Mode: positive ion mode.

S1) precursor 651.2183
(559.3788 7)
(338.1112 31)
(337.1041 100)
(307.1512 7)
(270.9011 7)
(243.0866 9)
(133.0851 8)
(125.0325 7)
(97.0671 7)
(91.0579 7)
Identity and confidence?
Tentative composition C36H36NaO10+. A better scan would help confirm this. RT = 8.8 min.
Peaks: m/z 243.0866 C11H15O6+ | m/z 307.1512 C15H24NaO5+ | m/z 337.1041 C18H18NaO5+

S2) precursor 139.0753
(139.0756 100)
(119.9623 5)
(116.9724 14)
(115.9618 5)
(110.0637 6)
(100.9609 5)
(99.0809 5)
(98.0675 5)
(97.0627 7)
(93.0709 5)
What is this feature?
Tentative composition C8H11O2+. A better scan would help confirm this. RT = 8.8 min

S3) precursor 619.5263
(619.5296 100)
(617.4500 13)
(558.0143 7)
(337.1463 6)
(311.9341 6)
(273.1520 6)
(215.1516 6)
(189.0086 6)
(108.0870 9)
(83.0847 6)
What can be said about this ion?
Tentative composition C37H72NaO5+. Another ion of the same compound would help confirm this. RT = 8.8 min

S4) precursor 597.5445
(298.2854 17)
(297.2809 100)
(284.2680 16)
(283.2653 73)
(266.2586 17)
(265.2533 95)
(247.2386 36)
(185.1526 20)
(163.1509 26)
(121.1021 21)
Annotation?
C37H73O5+; most likely C37H72O5 as [M+H]+. No structure assigned. Class: Fatty Acyls. RT = 8.7 min.
Peaks: m/z 121.1021 C9H13+ | m/z 265.2533 C18H33O+ | m/z 283.2653 C18H35O2+ | m/z 297.2809 C19H37O2+
Structure candidates for C37H72O5 [M+H]+, most likely first: (18-methoxy-18-oxooctadecan-7-yl) 12-hydroxyoctadecanoate, CCCCCCC(O)CCCCCCCCCCC(=O)OC(CCCCCC)CCCCCCCCCCC(=O)OC: 0.10 | CCCCCCCCC(CCCCCCCCC(=O)OC)OC(=O)CCCCCCCCCCC(O)CCCCCC (in silico): 0.03 | not listed: 0.87

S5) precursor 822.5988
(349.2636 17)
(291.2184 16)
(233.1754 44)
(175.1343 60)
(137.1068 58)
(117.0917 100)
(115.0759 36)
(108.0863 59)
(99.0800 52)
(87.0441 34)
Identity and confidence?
Small ions: 137.1068 C8H13N2+, 117.0917 C6H13O2+, 115.0759 C6H11O2+, 87.0441 C4H7O2+. No confident formula. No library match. RT = 8.9 min

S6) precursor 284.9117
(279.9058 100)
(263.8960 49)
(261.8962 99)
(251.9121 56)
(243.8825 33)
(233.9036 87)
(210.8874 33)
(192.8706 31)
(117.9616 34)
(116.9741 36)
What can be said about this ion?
Likely inorganic or metal-containing ion. RT = 8.8 min

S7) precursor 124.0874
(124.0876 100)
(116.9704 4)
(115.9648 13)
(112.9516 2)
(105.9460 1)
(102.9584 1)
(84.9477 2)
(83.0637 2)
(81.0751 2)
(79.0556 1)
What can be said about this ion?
Composition C6H10N3+; not identified further. A better scan would help confirm this. RT = 8.7 min

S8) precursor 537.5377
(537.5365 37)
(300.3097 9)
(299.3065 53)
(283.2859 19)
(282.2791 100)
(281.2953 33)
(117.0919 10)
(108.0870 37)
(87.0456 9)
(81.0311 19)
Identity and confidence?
C34H69N2O2+; most likely C34H68N2O2 as [M+H]+. No structure assigned. Class: Fatty Acyls. RT = 8.7 min.
Peaks: m/z 117.0919 C6H13O2+ | m/z 281.2953 C18H37N2+ | m/z 282.2791 C18H36NO+ | m/z 299.3065 C18H39N2O+ | m/z 537.5365 precursor
Structure candidates for C34H68N2O2 [M+H]+, most likely first: N-[2-(hexadecanoylamino)ethyl]hexadecanamide, CCCCCCCCCCCCCCCC(=O)NCCNC(=O)CCCCCCCCCCCCCCC: 0.31 | 2-hexyl-N-[2-(2-hexyldecanoylamino)ethyl]decanamide, CCCCCCCCC(CCCCCC)C(=O)NCCNC(=O)C(CCCCCC)CCCCCCCC: 0.08 | not listed: 0.61

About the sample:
Species: Homo sapiens
MS platform: maXis
Clinical group: rotavirus vaccine non-responder
Cesarean delivery: No
Treatment: antibiotic use: <1 month
Material: stool
Extract: 90% ethanol
Study: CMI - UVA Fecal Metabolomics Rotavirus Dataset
Tags: CMI, GNPS, Fecal, Metabolomics
